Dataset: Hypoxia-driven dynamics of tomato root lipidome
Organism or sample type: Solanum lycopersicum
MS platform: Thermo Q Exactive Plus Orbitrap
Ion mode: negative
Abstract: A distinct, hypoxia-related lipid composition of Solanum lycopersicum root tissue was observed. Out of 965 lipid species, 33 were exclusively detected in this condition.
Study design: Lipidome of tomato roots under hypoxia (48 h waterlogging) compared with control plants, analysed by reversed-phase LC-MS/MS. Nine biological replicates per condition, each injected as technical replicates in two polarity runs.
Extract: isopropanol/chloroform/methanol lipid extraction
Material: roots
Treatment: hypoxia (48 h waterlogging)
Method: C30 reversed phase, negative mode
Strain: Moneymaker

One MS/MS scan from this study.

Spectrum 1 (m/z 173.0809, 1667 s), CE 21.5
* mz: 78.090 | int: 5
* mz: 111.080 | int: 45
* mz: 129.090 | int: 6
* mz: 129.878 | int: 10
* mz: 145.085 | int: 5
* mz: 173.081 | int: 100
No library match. No formula scored well. Neutral losses: CO to 145.085, CO2 to 129.090.
